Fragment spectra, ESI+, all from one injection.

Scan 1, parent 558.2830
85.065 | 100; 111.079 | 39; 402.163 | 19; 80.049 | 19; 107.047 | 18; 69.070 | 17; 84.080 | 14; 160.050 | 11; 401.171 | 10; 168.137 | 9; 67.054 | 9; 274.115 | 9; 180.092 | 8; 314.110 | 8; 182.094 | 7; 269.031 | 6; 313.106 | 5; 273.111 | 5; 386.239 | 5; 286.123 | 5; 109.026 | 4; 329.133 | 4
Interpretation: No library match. No confident formula. Fragments with one fitting formula: 84.080 C5H10N+, 80.049 C5H6N+, 69.070 C5H9+, 67.054 C5H7+. RT = 9.2 min

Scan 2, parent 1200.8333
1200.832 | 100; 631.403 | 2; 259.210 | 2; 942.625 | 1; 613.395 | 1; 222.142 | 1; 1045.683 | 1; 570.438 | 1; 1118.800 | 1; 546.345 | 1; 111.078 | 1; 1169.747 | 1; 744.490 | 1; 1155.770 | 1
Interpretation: C62H110N11O12+; most likely C62H109N11O12 as [M+H]+. No structure assigned. RT = 9.9 min.
Fragment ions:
1045.683 C54H93N8O12+
1155.770 C60H103N10O12+
1200.832 C62H110N11O12+ (precursor)
Candidates, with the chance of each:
CCC(=O)C=CCC(C)CC(NC(=O)C1CC(C)CN1C(=O)C=CC(C)CC)C(=O)NC(C(=O)NC(C)(C)C(=O)NC(CC(C)C)C(=O)NC(CC(C)C)C(=O)NC(C)(C)C(=O)NC(C)(C)C(=O)NCCC(=O)NC(C)CN(C)C)C(O)C(C)C as [M+H]+ (0.14)
Leucinostatin A, CCC(=O)CC(O)CC(C)CC(NC(=O)C1CC(C)CN1C(=O)C=CC(C)CC)C(=O)NC(C(=O)NC(C)(C)C(=O)NC(CC(C)C)C(=O)NC(CC(C)C)C(=O)NC(C)(C)C(=O)NC(C)(C)C(=O)NCCC(=O)NC(C)CN(C)C)C(O)C(C)C as [M+H-H2O]+ (0.04)
C=C(C)C1NC(=O)C(CC(C)C)N(C)C(=O)CN(C)C(=O)C(CC)NC(=O)C(C(O)C(C)CC=CC)N(C)C(=O)C(C(C)C)N(C)C(=O)C(CC(C)C)N(C)C(=O)C(CC(C)C)N(C)C(=O)C(C)NC(=O)C(C)NC(=O)C(CC(C)C)N(C)C1=O as [M+H]+ (0.03)
other (0.79)

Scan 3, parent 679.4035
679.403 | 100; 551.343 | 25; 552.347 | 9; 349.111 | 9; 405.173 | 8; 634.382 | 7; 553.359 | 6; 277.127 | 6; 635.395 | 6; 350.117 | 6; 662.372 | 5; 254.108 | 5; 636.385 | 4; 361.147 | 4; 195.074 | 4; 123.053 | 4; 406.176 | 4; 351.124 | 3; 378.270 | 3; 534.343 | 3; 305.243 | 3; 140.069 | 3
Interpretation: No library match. No confident formula. Precursor loses CH3NO to 634.382. RT = 9.7 min

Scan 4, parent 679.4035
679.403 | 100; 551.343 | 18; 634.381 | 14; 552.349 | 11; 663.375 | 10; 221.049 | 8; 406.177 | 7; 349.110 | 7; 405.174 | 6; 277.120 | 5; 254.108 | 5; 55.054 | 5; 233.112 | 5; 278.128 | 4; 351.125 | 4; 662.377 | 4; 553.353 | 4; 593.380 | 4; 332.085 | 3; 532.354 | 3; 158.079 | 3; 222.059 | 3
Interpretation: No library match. Formula candidates: C38H55N4O7+, score 0.13. Precursor loses NH3 to 662.377, CH3NO to 634.381. Fragments with one fitting formula: 55.054 C4H7+. RT = 9.7 min

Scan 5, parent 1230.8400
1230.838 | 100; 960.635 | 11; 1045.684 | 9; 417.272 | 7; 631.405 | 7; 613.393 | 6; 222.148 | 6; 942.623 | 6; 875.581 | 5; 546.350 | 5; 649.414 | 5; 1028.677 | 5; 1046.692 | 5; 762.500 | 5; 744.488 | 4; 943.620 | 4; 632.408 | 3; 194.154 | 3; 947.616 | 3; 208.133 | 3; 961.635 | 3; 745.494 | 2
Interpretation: Ion formula probably C63H112N11O13+. Class: Peptidomimetics. RT = 9.3 min.
Fragment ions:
194.154 C12H20NO+
208.133 C12H18NO2+
1230.838 C63H112N11O13+ (precursor)
Candidates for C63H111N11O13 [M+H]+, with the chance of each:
C=C1C(=O)N(C)C(CC(C)(C)O)C(=O)NC(C(C)C)C(=O)N(C)C(CC(C)C)C(=O)NC(C)C(=O)NC(C)C(=O)N(C)C(CC(C)C)C(=O)N(C)C(CC(C)C)C(=O)N(C)C(C(C)C)C(=O)N(C)C(C(O)C(C)CC=CC)C(=O)NC(CC)C(=O)N1C (0.10)
CCC1NC(=O)C(C(O)C(C)CC=CC(C)=O)N(C)C(=O)C(C(C)C)N(C)C(=O)C(CC(C)C)N(C)C(=O)C(CC(C)C)N(C)C(=O)C(C)NC(=O)C(C)NC(=O)C(CC(C)C)N(C)C(=O)C(C(C)C)NC(=O)C(CC(C)C)N(C)C(=O)CN(C)C1=O (0.09)
CC=CCC(C)C(OC(C)=O)C1C(=O)NC(CC)C(=O)N(C)C(C)C(=O)N(C)C(CC(C)C)C(=O)NC(C(C)C)C(=O)N(C)C(CC(C)C)C(=O)NC(C)C(=O)NCC(=O)N(C)C(CC(C)C)C(=O)N(C)C(CC(C)C)C(=O)N(C)C(CC)C(=O)N1C (0.09)
C=CCOC(C)C1C(=O)NC(C(C)C)C(=O)N(C)C(CC(C)C)C(=O)NC(C)C(=O)NC(C)C(=O)N(C)C(CC(C)C)C(=O)N(C)C(CC(C)C)C(=O)N(C)C(C(C)C)C(=O)N(C)C(C(O)C(C)CC=CC)C(=O)NC(CC)C(=O)N(C)CC(=O)N1C (0.07)
CC=CCC(C)C(OC(C)=O)C1C(=O)NC(CC)C(=O)N(C)CC(=O)N(C)C(C(C)C)C(=O)NC(C(C)C)C(=O)N(C)C(CC(C)C)C(=O)NC(C)C(=O)NC(C)C(=O)N(C)C(CC(C)C)C(=O)N(C)C(CC(C)C)C(=O)N(C)C(C(C)C)C(=O)N1C (0.03)
other (0.62)

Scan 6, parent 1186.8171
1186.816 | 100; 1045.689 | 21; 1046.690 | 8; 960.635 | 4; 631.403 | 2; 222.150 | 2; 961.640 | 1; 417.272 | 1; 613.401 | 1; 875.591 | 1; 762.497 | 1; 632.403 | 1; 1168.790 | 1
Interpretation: [M+H]+ of C61H107N11O12; a weak lead is CCC(=O)C=CCC(C)CC(NC(=O)C1CC(C)CN1C(=O)C=CC(C)CC)C(=O)NC(C(=O)NC(C)(C)C(=O)NC(CC(C)C)C(=O)NC(CC(C)C)C(=O)NC(C)(C)C(=O)NC(C)(C)C(=O)NCCC(=O)NC(C)CNC)C(O)C(C)C or something close to it. RT = 9.3 min.
Fragment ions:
222.150 C13H20NO2+
960.635 C50H86N7O11+
1186.816 C61H108N11O12+ (precursor)
Candidates, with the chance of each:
CCC(=O)C=CCC(C)CC(NC(=O)C1CC(C)CN1C(=O)C=CC(C)CC)C(=O)NC(C(=O)NC(C)(C)C(=O)NC(CC(C)C)C(=O)NC(CC(C)C)C(=O)NC(C)(C)C(=O)NC(C)(C)C(=O)NCCC(=O)NC(C)CNC)C(O)C(C)C as [M+H]+ (0.39)
Leucinostatin B, CCC(=O)CC(O)CC(C)CC(NC(=O)C1CC(C)CN1C(=O)C=CC(C)CC)C(=O)NC(C(=O)NC(C)(C)C(=O)NC(CC(C)C)C(=O)NC(CC(C)C)C(=O)NC(C)(C)C(=O)NC(C)(C)C(=O)NCCC(=O)NC(C)CNC)C(O)C(C)C as [M+H-H2O]+ (0.08)
other (0.53)

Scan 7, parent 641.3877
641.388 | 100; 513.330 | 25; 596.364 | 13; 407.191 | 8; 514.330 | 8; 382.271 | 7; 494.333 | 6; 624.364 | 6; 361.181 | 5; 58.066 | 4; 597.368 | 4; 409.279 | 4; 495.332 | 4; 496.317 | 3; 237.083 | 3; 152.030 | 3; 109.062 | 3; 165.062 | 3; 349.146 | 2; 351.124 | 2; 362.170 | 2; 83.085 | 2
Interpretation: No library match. Formula candidates: C33H54N4NaO7+, score 0.12. Precursor loses NH3 to 624.364, CH3NO to 596.364, C6H10O4 to 495.332. Fragments with one fitting formula: 83.085 C6H11+. RT = 9.9 min

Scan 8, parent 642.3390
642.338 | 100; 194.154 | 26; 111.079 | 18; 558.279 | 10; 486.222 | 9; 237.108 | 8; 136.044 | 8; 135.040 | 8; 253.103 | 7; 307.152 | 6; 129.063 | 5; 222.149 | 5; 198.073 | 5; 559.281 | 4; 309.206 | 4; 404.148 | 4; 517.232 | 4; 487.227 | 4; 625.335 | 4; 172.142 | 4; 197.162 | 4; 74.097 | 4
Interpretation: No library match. No confident formula. Fragments with one fitting formula: 74.097 C4H12N+. RT = 9.3 min

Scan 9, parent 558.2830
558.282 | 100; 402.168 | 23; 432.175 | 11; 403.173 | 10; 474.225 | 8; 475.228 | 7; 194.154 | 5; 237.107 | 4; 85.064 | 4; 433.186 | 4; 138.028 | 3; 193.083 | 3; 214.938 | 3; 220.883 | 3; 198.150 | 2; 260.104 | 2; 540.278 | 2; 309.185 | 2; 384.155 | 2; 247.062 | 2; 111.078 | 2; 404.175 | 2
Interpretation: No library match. No confident formula. RT = 9.2 min

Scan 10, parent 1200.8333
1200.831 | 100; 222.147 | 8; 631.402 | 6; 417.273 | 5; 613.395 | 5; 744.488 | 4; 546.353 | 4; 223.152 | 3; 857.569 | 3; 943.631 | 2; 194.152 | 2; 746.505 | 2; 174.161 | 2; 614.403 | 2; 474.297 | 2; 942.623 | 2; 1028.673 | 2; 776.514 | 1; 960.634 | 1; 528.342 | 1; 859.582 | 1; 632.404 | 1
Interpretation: [M+H]+ of C62H109N11O12; a weak lead is CCC(=O)C=CCC(C)CC(NC(=O)C1CC(C)CN1C(=O)C=CC(C)CC)C(=O)NC(C(=O)NC(C)(C)C(=O)NC(CC(C)C)C(=O)NC(CC(C)C)C(=O)NC(C)(C)C(=O)NC(C)(C)C(=O)NCCC(=O)NC(C)CN(C)C)C(O)C(C)C or something close to it. RT = 9.9 min.
Fragment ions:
194.152 C10H18N4+•
960.634 C50H86N7O11+
1028.673 C53H90N9O11+
1200.831 C62H110N11O12+ (precursor)
Candidates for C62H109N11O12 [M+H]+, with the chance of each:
CCC(=O)C=CCC(C)CC(NC(=O)C1CC(C)CN1C(=O)C=CC(C)CC)C(=O)NC(C(=O)NC(C)(C)C(=O)NC(CC(C)C)C(=O)NC(CC(C)C)C(=O)NC(C)(C)C(=O)NC(C)(C)C(=O)NCCC(=O)NC(C)CN(C)C)C(O)C(C)C (0.18)
other (0.82)

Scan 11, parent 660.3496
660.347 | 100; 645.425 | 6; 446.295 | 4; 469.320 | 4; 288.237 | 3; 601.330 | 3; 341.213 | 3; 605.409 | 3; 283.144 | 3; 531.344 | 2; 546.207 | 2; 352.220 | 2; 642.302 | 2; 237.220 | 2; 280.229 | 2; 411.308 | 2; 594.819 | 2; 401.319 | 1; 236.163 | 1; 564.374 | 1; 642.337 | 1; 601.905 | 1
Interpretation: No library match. No confident formula. Precursor loses H2O to 642.337. RT = 9.3 min

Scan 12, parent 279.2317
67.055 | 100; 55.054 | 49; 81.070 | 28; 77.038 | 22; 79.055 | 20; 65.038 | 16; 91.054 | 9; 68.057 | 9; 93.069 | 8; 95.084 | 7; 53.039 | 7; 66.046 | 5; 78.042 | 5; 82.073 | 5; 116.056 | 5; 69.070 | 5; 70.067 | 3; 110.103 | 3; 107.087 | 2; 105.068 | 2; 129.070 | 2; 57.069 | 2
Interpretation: C18H31O2+; most likely C18H30O2 as [M+H]+. No structure assigned. RT = 9.3 min.
Fragment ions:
53.039 C4H5+
55.054 C4H7+
65.038 C5H5+
67.055 C5H7+
69.070 C5H9+
77.038 C6H5+
79.055 C6H7+
81.070 C6H9+
91.054 C7H7+
93.069 C7H9+

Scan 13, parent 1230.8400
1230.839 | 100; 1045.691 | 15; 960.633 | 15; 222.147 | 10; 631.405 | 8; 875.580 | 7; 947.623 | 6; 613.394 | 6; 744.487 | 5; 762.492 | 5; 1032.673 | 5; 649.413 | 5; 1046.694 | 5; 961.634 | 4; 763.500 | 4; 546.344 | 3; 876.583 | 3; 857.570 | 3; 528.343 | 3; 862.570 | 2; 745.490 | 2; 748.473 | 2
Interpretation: Ion formula probably C63H112N11O13+. RT = 9.4 min.
Fragment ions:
222.147 C9H16N7+
1045.691 C54H93N8O12+
1230.839 C63H112N11O13+ (precursor)

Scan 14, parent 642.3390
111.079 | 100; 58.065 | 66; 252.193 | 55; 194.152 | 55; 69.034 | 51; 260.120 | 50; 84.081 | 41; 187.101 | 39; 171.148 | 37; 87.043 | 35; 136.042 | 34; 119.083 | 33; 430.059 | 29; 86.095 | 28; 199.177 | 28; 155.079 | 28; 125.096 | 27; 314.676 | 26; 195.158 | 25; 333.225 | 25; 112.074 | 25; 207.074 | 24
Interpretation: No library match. No confident formula. Fragments with one fitting formula: 87.043 C4H7O2+, 84.081 C5H10N+, 58.065 C3H8N+. Often a marker: 84.081 (lysine or pipecolate immonium); isomers are possible. RT = 9.3 min

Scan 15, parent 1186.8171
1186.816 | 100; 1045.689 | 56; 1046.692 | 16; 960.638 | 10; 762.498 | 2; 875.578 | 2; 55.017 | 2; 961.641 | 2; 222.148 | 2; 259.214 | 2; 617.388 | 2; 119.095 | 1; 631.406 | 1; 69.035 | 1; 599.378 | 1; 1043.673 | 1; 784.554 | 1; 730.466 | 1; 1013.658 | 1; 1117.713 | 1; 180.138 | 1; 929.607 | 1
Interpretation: C61H108N11O12+; most likely C61H107N11O12 as [M+H]+. No structure assigned. RT = 9.2 min.
Fragment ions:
960.638 C50H86N7O11+
1186.816 C61H108N11O12+ (precursor)
Candidates, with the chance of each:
CCC(=O)C=CCC(C)CC(NC(=O)C1CC(C)CN1C(=O)C=CC(C)CC)C(=O)NC(C(=O)NC(C)(C)C(=O)NC(CC(C)C)C(=O)NC(CC(C)C)C(=O)NC(C)(C)C(=O)NC(C)(C)C(=O)NCCC(=O)NC(C)CNC)C(O)C(C)C as [M+H]+ (0.39)
Leucinostatin B, CCC(=O)CC(O)CC(C)CC(NC(=O)C1CC(C)CN1C(=O)C=CC(C)CC)C(=O)NC(C(=O)NC(C)(C)C(=O)NC(CC(C)C)C(=O)NC(CC(C)C)C(=O)NC(C)(C)C(=O)NC(C)(C)C(=O)NCCC(=O)NC(C)CNC)C(O)C(C)C as [M+H-H2O]+ (0.08)
other (0.53)

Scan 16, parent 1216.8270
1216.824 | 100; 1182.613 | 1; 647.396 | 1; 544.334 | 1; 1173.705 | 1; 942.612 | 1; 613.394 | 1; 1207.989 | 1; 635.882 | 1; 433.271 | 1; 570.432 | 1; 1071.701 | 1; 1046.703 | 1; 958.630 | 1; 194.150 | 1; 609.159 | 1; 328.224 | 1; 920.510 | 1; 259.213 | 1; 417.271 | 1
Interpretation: Ion formula C62H110N11O13+; adduct and structure open. This scan alone may not settle the call. RT = 9.4 min

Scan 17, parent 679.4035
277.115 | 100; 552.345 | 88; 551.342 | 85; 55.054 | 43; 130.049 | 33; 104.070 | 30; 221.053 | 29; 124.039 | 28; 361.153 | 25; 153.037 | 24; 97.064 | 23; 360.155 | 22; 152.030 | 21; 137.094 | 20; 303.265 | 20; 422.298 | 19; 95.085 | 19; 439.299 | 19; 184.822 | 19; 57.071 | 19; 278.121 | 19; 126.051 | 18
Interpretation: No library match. No confident formula. Fragments with one fitting formula: 104.070 C4H10NO2+, 95.085 C7H11+, 57.071 C4H9+, 55.054 C4H7+. RT = 9.7 min

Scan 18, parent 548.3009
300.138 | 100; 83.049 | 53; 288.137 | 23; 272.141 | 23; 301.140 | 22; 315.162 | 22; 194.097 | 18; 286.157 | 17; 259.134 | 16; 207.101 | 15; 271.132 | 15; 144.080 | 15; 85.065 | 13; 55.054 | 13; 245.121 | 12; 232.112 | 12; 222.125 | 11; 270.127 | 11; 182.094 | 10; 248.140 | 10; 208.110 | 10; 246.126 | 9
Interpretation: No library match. Formula candidates: C33H42NO6+, score 0.38; C28H47NNaO6S+, score 0.10. Fragments with one fitting formula: 85.065 C5H9O+, 55.054 C4H7+. RT = 9.5 min

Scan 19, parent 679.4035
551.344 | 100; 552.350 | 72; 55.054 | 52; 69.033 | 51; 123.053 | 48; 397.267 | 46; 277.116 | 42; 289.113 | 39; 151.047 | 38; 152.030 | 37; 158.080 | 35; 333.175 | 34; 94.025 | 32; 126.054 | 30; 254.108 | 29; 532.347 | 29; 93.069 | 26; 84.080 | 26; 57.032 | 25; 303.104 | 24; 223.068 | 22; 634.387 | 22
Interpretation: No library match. No confident formula. Fragments with one fitting formula: 84.080 C5H10N+, 57.032 C3H5O+, 55.054 C4H7+. Often a marker: 84.080 (lysine or pipecolate immonium); isomers are possible. RT = 9.7 min

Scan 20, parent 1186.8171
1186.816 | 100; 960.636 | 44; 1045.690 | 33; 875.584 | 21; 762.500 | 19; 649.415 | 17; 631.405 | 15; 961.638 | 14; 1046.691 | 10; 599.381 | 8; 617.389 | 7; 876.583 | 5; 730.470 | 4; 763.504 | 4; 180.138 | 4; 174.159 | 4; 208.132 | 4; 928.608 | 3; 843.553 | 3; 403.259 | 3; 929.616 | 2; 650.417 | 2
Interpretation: Ion formula probably C61H108N11O12+. RT = 9.1 min.
Fragment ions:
174.159 C8H20N3O+
180.138 C11H18NO+
208.132 C12H18NO2+
960.636 C50H86N7O11+
1186.816 C61H108N11O12+ (precursor)
Candidates, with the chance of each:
Leucinostatin B, CCC(=O)CC(O)CC(C)CC(NC(=O)C1CC(C)CN1C(=O)C=CC(C)CC)C(=O)NC(C(=O)NC(C)(C)C(=O)NC(CC(C)C)C(=O)NC(CC(C)C)C(=O)NC(C)(C)C(=O)NC(C)(C)C(=O)NCCC(=O)NC(C)CNC)C(O)C(C)C as [M+H-H2O]+ (0.30)
CCC(=O)C=CCC(C)CC(NC(=O)C1CC(C)CN1C(=O)C=CC(C)CC)C(=O)NC(C(=O)NC(C)(C)C(=O)NC(CC(C)C)C(=O)NC(CC(C)C)C(=O)NC(C)(C)C(=O)NC(C)(C)C(=O)NCCC(=O)NC(C)CNC)C(O)C(C)C as [M+H]+ (0.13)
other (0.57)

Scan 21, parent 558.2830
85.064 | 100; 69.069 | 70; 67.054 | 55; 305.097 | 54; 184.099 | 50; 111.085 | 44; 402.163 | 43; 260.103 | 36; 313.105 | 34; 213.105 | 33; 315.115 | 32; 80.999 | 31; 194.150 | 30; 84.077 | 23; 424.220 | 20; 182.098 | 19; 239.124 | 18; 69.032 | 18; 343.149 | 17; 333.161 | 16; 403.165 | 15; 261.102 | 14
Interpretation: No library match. No confident formula. Fragments with one fitting formula: 69.069 C5H9+, 67.054 C5H7+. RT = 9.2 min

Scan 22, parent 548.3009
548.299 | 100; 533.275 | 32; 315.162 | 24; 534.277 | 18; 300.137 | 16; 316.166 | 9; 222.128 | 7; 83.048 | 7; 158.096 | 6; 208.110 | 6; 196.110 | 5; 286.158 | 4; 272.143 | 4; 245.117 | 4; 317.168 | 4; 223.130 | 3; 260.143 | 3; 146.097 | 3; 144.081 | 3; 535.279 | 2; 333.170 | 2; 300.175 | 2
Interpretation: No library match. No confident formula. Fragments with one fitting formula: 158.096 C11H12N+, 144.081 C10H10N+. RT = 9.5 min

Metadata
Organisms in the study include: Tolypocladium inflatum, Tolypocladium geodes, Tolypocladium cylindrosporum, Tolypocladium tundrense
MS platform: 6545 Q-TOF LC/MS
Preparation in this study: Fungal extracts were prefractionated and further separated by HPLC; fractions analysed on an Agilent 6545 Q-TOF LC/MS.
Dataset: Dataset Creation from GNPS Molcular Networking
